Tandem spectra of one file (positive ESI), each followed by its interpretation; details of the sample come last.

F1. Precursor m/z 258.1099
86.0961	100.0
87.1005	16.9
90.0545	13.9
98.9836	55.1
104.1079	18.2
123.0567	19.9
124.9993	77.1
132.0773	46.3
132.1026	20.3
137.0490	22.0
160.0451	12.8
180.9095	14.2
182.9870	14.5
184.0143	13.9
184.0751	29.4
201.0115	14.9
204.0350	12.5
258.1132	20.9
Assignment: Ion formula C8H21NO6P+; adduct and structure open. This scan alone may not settle the call. Estimated probability 0.98. tR 0.5 min.
Annotated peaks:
- 132.1026 C6H14NO2+
- 124.9993 C2H6O4P+
- 98.9836 H4O4P+
- 90.0545 C3H8NO2+
- 86.0961 C5H12N+

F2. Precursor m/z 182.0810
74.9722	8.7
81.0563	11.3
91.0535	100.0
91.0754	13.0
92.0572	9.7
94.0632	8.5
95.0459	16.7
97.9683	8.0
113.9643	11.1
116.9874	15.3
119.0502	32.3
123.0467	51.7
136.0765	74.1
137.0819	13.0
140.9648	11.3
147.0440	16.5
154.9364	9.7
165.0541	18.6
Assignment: Likely Tyrosine, NC(Cc1ccc(O)cc1)C(=O)O (C9H11NO3, [M+H]+). Class: Carboxylic acids and derivatives. This scan alone may not settle the call. Estimated probability 0.83. tR 0.5 min.
Annotated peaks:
- 165.0541 C9H9O3+ (loss of NH3)
- 147.0440 C9H7O2+ (loss of H2O + NH3)
- 136.0765 C8H10NO+ tyrosine immonium
- 91.0535 C7H7+ benzyl/tropylium
Candidates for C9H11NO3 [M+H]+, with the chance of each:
- Tyrosine, NC(Cc1ccc(O)cc1)C(=O)O, p=83%
- not listed, p=17%

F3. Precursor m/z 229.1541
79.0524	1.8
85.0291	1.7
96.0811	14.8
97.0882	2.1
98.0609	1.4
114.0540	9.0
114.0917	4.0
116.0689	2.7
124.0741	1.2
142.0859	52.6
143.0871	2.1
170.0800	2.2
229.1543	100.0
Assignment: Tentatively Tmap, CC(C(=O)N1CCCC1C(=O)[O-])[N+](C)(C)C (C11H21N2O3, [M]+). Estimated probability 0.69. tR 0.3 min.
Annotated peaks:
- 229.1543 C11H21N2O3+ precursor
- 170.0800 C8H12NO3+ (loss of C3H9N)
- 142.0859 C7H12NO2+ (loss of C4H9NO)
- 114.0917 C6H12NO+
- 114.0540 C5H8NO2+
- 96.0811 C6H10N+
Candidates, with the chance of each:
- Tmap, CC(C(=O)N1CCCC1C(=O)[O-])[N+](C)(C)C as [M]+, p=69%
- C[N+](C)(C)CCC(=O)N1CCCC1C(=O)O as [M]+ (in silico), p=3%
- not listed, p=28%

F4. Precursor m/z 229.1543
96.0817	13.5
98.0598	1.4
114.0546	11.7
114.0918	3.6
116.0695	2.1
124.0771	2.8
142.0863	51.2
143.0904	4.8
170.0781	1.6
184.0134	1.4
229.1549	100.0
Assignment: Tentatively Tmap, CC(C(=O)N1CCCC1C(=O)[O-])[N+](C)(C)C (C11H21N2O3, [M]+). Estimated probability 0.69. tR 0.3 min.
Annotated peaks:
- 229.1549 C11H21N2O3+ precursor
- 142.0863 C7H12NO2+ (loss of C4H9NO)
- 116.0695 C5H10NO2+
- 114.0918 C6H12NO+
- 114.0546 C5H8NO2+
Candidates, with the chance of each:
- Tmap, CC(C(=O)N1CCCC1C(=O)[O-])[N+](C)(C)C as [M]+, p=69%
- C[N+](C)(C)CCC(=O)N1CCCC1C(=O)O as [M]+ (in silico), p=3%
- not listed, p=28%

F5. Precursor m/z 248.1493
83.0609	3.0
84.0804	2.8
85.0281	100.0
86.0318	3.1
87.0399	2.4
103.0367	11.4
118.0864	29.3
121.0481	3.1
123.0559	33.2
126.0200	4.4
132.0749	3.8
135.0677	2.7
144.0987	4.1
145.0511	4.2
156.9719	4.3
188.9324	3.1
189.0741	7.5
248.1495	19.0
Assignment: Tentatively the lipid CAR 4:0;O (C11H21NO5, [M+H]+). This scan alone may not settle the call. Estimated probability 0.61. tR 0.4 min.
Annotated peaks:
- 248.1495 C11H22NO5+ precursor
- 118.0864 C5H12NO2+
- 85.0281 C4H5O2+

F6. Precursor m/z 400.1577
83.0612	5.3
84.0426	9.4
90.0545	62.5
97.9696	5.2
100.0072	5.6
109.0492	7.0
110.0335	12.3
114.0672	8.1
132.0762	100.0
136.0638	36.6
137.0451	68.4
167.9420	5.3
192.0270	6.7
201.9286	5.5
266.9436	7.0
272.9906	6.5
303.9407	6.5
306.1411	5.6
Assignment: Fragments with one fitting formula: 109.0492 C3H9O4+, 90.0545 C3H8NO2+. tR 0.6 min.

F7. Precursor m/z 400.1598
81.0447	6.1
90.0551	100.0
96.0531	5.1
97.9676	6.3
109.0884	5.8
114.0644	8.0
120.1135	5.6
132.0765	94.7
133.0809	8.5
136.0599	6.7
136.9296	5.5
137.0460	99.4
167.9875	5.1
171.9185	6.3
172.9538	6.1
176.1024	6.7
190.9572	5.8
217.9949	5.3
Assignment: Fragments with one fitting formula: 120.1135 C4H14N3O+, 90.0551 C3H8NO2+, 81.0447 C4H5N2+. tR 0.7 min.

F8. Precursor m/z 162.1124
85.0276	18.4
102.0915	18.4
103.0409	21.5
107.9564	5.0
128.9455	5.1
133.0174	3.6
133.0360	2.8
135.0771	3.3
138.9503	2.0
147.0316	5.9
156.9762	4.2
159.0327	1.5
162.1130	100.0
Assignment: Ion formula C7H16NO3+; adduct and structure open. This scan alone may not settle the call. tR 0.7 min.

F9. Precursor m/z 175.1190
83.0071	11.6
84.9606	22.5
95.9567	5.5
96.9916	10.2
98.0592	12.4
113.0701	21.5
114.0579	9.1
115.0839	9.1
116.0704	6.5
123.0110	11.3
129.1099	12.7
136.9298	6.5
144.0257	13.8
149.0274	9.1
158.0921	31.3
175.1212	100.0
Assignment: Neutral losses: NH3 to 158.0921. Fragments with one fitting formula: 116.0704 C5H10NO2+, 113.0701 C5H9N2O+. tR 0.4 min.

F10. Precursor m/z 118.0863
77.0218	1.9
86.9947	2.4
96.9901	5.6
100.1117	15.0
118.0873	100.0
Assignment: Ion formula C5H12NO2+; adduct and structure open. tR 0.4 min.

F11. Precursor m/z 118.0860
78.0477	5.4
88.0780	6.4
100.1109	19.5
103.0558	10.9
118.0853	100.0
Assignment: Ion formula probably C5H12NO2+. tR 0.4 min.

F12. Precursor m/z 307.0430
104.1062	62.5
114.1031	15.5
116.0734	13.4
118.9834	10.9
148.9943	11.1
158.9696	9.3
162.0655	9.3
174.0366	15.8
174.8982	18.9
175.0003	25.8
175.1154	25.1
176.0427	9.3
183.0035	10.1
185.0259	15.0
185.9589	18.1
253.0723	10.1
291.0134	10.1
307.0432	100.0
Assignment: Neutral losses: C5H8O4 to 175.0003. Fragments with one fitting formula: 104.1062 C5H14NO+. Possible markers: 104.1062 (choline). tR 0.3 min.

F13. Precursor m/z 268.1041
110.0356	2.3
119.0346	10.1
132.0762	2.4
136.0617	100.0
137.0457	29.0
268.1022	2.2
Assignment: Likely Adenosine, Nc1ncnc2c1ncn2C1OC(CO)C(O)C1O (C10H13N5O4, [M+H]+). Class: Purine nucleosides. Estimated probability 0.84. tR 0.4 min.
Annotated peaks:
- 268.1022 C10H14N5O4+ precursor
- 137.0457 C5H5N4O+
- 136.0617 C5H6N5+ protonated adenine
Candidates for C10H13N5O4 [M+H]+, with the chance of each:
- Adenosine, Nc1ncnc2c1ncn2C1OC(CO)C(O)C1O, p=84%
- not listed, p=16%

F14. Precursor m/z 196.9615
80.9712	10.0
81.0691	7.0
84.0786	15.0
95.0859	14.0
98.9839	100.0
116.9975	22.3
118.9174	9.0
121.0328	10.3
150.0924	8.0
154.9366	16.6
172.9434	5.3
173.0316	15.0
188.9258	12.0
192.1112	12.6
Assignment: Likely inorganic or metal-containing ion. This scan alone may not settle the call. Estimated probability 0.75. tR 0.7 min.

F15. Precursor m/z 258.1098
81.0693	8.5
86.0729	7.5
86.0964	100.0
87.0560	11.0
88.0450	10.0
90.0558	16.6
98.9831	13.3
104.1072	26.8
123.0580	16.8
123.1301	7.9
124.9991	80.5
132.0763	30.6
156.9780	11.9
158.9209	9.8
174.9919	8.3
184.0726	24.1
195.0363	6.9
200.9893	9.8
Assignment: Ion formula probably C8H21NO6P+. Estimated probability 0.86. tR 0.4 min.
Annotated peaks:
- 184.0726 C5H15NO4P+ (loss of C3H6O2)
- 124.9991 C2H6O4P+
- 104.1072 C5H14NO+
- 98.9831 H4O4P+
- 86.0964 C5H12N+
- 81.0693 C6H9+

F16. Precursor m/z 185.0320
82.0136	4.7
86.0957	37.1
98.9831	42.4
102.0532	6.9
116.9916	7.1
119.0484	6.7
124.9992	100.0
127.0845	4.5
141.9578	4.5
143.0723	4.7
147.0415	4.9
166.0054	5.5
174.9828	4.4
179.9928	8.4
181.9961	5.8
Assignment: Likely Glutamine, NC(=O)CCC(N)C(=O)O (C5H10N2O3, [M+K]+). Class: Carboxylic acids and derivatives. Another ion of the same compound would help confirm this. Estimated probability 0.74. tR 0.4 min.
Annotated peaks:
- 124.9992 C4H6KO2+ (loss of CH4N2O)

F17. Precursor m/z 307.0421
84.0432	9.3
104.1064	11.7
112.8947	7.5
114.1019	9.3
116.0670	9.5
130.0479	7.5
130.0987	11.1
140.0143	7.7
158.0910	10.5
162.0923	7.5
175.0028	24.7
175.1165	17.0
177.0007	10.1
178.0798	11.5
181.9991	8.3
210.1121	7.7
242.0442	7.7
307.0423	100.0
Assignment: Ion formula probably C12H12NaO8+. tR 0.3 min.

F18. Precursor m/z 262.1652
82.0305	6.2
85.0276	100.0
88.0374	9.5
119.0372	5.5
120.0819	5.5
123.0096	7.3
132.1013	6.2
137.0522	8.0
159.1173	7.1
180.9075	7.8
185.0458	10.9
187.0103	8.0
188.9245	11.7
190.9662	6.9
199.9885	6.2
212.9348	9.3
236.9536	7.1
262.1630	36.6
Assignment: Ion formula C12H24NO5+; adduct and structure open. This scan alone may not settle the call. Estimated probability 0.94. tR 0.6 min.
Annotated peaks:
- 262.1630 C12H24NO5+ precursor
- 132.1013 C6H14NO2+
- 85.0276 C4H5O2+

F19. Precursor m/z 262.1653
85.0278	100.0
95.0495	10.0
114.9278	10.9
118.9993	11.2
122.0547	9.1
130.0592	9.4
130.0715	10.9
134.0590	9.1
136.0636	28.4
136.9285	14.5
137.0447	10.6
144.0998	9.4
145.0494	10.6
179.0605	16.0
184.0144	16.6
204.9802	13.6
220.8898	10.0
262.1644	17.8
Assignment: Ion formula C12H24NO5+; adduct and structure open. This scan alone may not settle the call. tR 0.7 min.

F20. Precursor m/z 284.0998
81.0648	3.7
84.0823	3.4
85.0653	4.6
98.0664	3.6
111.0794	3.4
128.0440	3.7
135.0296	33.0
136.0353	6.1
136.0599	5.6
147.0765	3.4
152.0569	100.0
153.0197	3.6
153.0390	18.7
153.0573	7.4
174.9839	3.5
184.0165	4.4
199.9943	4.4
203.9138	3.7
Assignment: Tentatively Guanosine, Nc1nc2c(ncn2C2OC(CO)C(O)C2O)c(=O)[nH]1 (C10H13N5O5, [M+H]+). Estimated probability 0.70. tR 0.6 min.
Annotated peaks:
- 152.0569 C5H6N5O+
- 136.0599 C4H10NO4+
- 135.0296 C5H3N4O+
- 85.0653 C5H9O+
Candidates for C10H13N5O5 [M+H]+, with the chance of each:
- Guanosine, Nc1nc2c(ncn2C2OC(CO)C(O)C2O)c(=O)[nH]1, p=70%
- not listed, p=30%

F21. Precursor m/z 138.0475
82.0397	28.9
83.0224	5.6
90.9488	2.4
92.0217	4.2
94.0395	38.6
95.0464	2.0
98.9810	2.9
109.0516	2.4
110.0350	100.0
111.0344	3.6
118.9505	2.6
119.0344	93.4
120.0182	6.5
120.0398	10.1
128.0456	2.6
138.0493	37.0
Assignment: Ion formula probably C7H9NP+. May be an in-source fragment. tR 0.5 min.

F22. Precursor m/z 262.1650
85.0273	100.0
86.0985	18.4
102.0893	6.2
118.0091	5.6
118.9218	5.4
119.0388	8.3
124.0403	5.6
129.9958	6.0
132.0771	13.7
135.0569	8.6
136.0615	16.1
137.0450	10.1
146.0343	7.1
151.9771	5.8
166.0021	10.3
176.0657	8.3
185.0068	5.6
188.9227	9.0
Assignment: Ion formula C12H24NO5+; adduct and structure open. This scan alone may not settle the call. Estimated probability 0.93. tR 0.6 min.
Annotated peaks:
- 137.0450 C4H9O5+
- 85.0273 C4H5O2+

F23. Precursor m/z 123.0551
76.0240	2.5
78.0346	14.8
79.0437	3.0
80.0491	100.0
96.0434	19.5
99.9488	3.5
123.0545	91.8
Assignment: Likely Nicotinamide, NC(=O)c1cccnc1 (C6H6N2O, [M+H]+). Class: Pyridines and derivatives. Estimated probability 0.90. tR 0.2 min.
Annotated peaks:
- 123.0545 C6H7N2O+ precursor
- 96.0434 C5H6NO+ (loss of HCN)
- 80.0491 C5H6N+ (loss of HNCO)
- 78.0346 C5H4N+ (loss of CH3NO)
Candidates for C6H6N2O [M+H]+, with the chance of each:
- Nicotinamide, NC(=O)c1cccnc1, p=90%
- not listed, p=10%

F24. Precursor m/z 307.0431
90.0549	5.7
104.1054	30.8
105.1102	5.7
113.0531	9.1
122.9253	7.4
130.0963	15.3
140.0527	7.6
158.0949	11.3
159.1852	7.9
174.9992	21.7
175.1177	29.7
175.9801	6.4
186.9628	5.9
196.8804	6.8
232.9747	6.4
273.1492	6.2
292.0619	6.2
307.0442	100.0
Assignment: Fragments with one fitting formula: 90.0549 C3H8NO2+. tR 0.3 min.

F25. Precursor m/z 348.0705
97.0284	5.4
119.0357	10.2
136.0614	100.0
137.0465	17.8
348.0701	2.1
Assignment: Likely adenosine 5'-monophosphate, Nc1ncnc2c1ncn2C1OC(COP(=O)(O)O)C(O)C1O (C10H14N5O7P, [M+H]+). Class: Purine nucleotides. Estimated probability 0.81. tR 0.4 min.
Annotated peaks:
- 348.0701 C10H15N5O7P+ precursor
- 136.0614 C5H6N5+ protonated adenine
- 119.0357 C5H3N4+
- 97.0284 C5H5O2+
Candidates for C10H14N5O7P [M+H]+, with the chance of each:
- adenosine 5'-monophosphate, Nc1ncnc2c1ncn2C1OC(COP(=O)(O)O)C(O)C1O, p=81%
- 3'-AMP, Nc1ncnc2c1ncn2C1OC(CO)C(OP(=O)(O)O)C1O, p=3%
- not listed, p=16%

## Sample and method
Organism: Mus musculus
Instrument: maXis
Study design: Mice were infected with Trypanosoma cruzi strains and hearts were sampled during acute and chronic infection alongside uninfected age-matched controls. Hearts were divided into sections from base to apex and extracted with aqueous and organic solvents to map metabolite changes in Chagas disease.
Sample: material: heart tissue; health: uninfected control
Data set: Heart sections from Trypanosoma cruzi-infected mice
